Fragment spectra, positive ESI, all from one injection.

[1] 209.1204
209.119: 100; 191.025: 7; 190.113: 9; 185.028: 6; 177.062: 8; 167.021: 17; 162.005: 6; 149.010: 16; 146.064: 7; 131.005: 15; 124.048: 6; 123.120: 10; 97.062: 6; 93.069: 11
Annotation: Mass differences fit C3H2O3 to 123.120. Formula: undetermined. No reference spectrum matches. Eluted at 9.6 min.

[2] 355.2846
355.284: 100 precursor; 337.276: 11 C21H37O3+ (loss of H2O); 264.243: 15; 263.237: 85 C18H31O+ (loss of C3H8O3); 245.227: 27 C18H29+ (loss of C3H10O4); 179.183: 10; 161.135: 16; 153.128: 18 C10H17O+; 137.132: 16; 135.116: 21; 123.123: 10; 121.100: 21; 109.102: 18 C8H13+; 97.101: 10 C7H13+
Annotation: Tentatively the lipid MG 18:2 (C21H38O4, [M+H]+). Confidence 0.61. Eluted at 9.6 min.

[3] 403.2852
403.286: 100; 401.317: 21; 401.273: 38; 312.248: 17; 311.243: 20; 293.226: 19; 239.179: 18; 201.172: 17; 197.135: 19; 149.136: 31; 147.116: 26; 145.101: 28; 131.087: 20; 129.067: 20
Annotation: Tentative composition C25H39O4+. Much of the strong signal is not assigned to this ion. Eluted at 9.4 min.

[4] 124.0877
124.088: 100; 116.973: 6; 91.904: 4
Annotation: Tentative composition C6H10N3+. This scan alone may not settle the call. Eluted at 11.7 min.

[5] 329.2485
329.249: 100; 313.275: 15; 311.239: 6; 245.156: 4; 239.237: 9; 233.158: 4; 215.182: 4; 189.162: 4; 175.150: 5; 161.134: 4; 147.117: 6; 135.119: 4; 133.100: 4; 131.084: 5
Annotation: The ion is C22H33O2+. This scan alone may not settle the call. Eluted at 10.1 min.

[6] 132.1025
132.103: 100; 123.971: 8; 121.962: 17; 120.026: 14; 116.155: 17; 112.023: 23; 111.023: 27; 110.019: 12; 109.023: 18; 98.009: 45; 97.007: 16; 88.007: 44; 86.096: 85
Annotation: [M+H]+ of C6H13NO2; a weak lead is Leucine, CC(C)CC(N)C(=O)O or something close to it. Much of the strong signal is not assigned to this ion. Eluted at 12.5 min.

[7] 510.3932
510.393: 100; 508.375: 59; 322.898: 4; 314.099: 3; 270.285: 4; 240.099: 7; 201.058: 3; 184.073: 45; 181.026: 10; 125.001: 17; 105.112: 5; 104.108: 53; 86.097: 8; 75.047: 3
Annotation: The ion is C26H57NO6P+. This scan alone may not settle the call. Eluted at 9.3 min.

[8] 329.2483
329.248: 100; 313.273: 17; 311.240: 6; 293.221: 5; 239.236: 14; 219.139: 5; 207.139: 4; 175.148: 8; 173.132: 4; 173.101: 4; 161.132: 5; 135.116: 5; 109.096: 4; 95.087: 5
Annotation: The ion is C22H33O2+. This scan alone may not settle the call. Eluted at 10.0 min.

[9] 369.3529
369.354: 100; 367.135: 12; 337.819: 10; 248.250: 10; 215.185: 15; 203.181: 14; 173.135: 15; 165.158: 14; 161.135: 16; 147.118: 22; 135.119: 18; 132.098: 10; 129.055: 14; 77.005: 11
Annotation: The ion is C27H45+. This scan alone may not settle the call. Eluted at 11.2 min.

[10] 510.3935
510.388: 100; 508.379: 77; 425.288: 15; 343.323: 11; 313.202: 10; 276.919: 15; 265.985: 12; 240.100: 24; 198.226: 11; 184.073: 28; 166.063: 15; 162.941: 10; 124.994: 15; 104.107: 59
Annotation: By mass alone: 104.107 C5H14NO+. Possible markers: 104.107 (choline). Tentative formulas, best first: C26H57NO6P+ 0.32. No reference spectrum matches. Eluted at 9.4 min.

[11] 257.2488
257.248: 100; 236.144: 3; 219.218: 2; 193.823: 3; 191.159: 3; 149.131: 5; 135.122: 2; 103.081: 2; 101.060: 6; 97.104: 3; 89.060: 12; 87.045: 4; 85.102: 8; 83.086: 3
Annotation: Tentative composition C16H33O2+. Eluted at 10.6 min.

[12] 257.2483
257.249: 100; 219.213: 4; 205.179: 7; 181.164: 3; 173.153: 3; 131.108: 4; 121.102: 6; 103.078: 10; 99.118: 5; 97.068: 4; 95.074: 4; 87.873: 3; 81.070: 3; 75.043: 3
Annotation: C16H33O2+; most likely C16H32O2 as [M+H]+. No structure assigned. Eluted at 10.7 min.

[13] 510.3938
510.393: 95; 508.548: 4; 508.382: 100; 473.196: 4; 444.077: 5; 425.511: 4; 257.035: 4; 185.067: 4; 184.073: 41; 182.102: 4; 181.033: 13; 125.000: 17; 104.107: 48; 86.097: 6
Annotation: The ion is C26H57NO6P+. This scan alone may not settle the call. Eluted at 9.3 min.

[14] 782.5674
782.568: 34 precursor; 780.552: 15; 779.528: 2; 724.489: 3; 723.491: 6; 599.505: 6; 598.492: 2; 597.483: 5; 577.516: 3; 185.075: 5; 184.074: 100; 146.982: 12 C2H5NaO4P+; 125.001: 4; 86.096: 5 C5H12N+
Annotation: The ion is C42H82NNaO8P+. Class: Glycerophospholipids. This scan alone may not settle the call. Confidence 0.96. Eluted at 10.3 min.

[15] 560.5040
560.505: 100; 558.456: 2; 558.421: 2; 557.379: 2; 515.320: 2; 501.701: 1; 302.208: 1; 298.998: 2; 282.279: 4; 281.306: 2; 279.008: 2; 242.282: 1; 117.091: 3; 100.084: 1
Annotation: Tentative composition C36H66NO3+. Eluted at 12.6 min.

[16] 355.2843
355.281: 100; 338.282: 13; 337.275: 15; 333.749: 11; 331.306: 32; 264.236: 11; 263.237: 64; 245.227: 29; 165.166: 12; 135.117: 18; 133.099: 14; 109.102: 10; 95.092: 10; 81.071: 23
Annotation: Mass differences fit H2O to 337.275. By mass alone: 135.117 C10H15+, 109.102 C8H13+. Formula: undetermined. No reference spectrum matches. Eluted at 9.6 min.

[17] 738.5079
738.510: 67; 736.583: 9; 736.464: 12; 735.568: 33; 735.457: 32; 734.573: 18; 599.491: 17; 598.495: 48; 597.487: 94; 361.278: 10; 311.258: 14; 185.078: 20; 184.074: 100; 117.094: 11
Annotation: The ion is C41H73NO8P+. Eluted at 12.5 min.

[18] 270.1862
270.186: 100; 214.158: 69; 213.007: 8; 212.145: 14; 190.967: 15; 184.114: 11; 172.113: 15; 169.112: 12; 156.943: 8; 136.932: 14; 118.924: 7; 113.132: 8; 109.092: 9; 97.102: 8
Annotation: The ion is C18H24NO+. This scan alone may not settle the call. Eluted at 8.9 min.

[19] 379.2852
379.286: 100 precursor; 377.265: 51; 288.247: 11; 287.237: 83 C20H31O+ (loss of C3H8O3); 269.227: 25 C20H29+ (loss of C3H10O4); 245.227: 8 C18H29+ (loss of C5H10O4); 203.184: 12; 185.137: 12; 171.118: 16 C13H15+; 165.164: 8 C12H21+; 147.117: 11 C11H15+; 133.101: 12 C10H13+; 131.087: 13; 95.088: 11
Annotation: C23H39O4+; most likely C23H38O4 as [M+H]+. No structure assigned. Confidence 0.96. Eluted at 9.6 min.

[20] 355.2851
355.284: 81 precursor; 337.275: 39 C21H37O3+ (loss of H2O); 264.241: 23; 263.238: 100 C18H31O+ (loss of C3H8O3); 245.224: 32; 189.166: 9; 165.167: 12; 161.137: 14; 149.130: 29; 123.116: 15; 107.085: 9 C8H11+; 97.102: 16 C7H13+; 91.055: 9 C7H7+; 75.028: 10
Annotation: Likely the lipid MG 18:2 (C21H38O4, [M+H]+). Confidence 0.77. Eluted at 9.6 min.

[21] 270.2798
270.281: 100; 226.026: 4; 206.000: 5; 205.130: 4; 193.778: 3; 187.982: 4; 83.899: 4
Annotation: Tentative composition C17H36NO+. This scan alone may not settle the call. Eluted at 11.3 min.

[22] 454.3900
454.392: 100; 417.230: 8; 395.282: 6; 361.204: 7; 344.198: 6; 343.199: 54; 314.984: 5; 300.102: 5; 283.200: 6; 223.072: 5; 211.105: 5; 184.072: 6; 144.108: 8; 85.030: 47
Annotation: The ion is C27H52NO4+. This scan alone may not settle the call. Much of the strong signal is not assigned to this ion. Eluted at 9.6 min.

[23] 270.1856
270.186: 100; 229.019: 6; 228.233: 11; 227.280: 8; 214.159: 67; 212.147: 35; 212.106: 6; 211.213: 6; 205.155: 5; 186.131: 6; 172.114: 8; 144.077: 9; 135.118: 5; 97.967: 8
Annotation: C18H24NO+; most likely C18H23NO as [M+H]+. No structure assigned. Eluted at 8.9 min.

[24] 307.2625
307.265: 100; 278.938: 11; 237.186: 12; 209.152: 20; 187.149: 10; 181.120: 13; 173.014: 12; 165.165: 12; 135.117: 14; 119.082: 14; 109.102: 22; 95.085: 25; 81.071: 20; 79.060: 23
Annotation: The ion is C20H35O2+. This scan alone may not settle the call. Eluted at 10.5 min.

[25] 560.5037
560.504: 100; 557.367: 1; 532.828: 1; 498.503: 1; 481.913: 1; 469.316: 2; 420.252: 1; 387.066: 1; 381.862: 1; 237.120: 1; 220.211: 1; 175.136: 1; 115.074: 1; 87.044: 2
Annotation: Tentative composition C36H66NO3+. This scan alone may not settle the call. Eluted at 12.7 min.

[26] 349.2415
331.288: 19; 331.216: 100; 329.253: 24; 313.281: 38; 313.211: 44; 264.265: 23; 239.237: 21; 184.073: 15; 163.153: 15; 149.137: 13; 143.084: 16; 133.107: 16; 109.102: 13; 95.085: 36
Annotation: By mass alone: 109.102 C8H13+, 95.085 C7H11+. Formula: undetermined. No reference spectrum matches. Eluted at 10.0 min.

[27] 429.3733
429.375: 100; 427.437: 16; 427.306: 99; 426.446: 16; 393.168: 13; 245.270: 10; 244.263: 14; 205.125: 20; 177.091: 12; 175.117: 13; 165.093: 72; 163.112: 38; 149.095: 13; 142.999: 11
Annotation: Tentative composition C29H49O2+. Much of the strong signal is not assigned to this ion. Eluted at 12.8 min.

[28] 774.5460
774.549: 52 precursor; 772.602: 6; 633.524: 13; 391.282: 7; 390.275: 26; 386.281: 13 C25H38O3+•; 385.273: 68; 354.280: 5 C24H36NO+; 292.302: 5 C20H38N+; 185.080: 6; 184.074: 100 C5H15NO4P+; 135.118: 5 C10H15+; 125.000: 6 C2H6O4P+; 95.085: 6 C7H11+
Annotation: The ion is C45H77NO7P+. Class: Glycerophospholipids. This scan alone may not settle the call. Confidence 0.90. Eluted at 11.3 min.

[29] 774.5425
774.546: 37 precursor; 772.598: 8; 771.610: 13; 771.514: 5; 770.611: 10; 634.526: 6; 633.528: 8 C43H69O3+ (loss of C2H8NO4P); 390.281: 12 C27H36NO+; 386.271: 10 C24H36NO3+; 385.273: 32 C18H42O6P+; 305.288: 4; 185.076: 5; 184.074: 100 C5H15NO4P+; 125.002: 6
Annotation: Tentative composition C45H77NO7P+. Class: Glycerophospholipids. Confidence 0.80. Eluted at 11.1 min.

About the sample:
Organism or sample type: Mus musculus
MS platform: Bruker impact HD (Q-TOF)
Preparation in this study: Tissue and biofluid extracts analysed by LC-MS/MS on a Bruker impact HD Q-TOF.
Material: placenta
Time: embryonic day 17.5
Treatment: saline (vehicle control)
Study: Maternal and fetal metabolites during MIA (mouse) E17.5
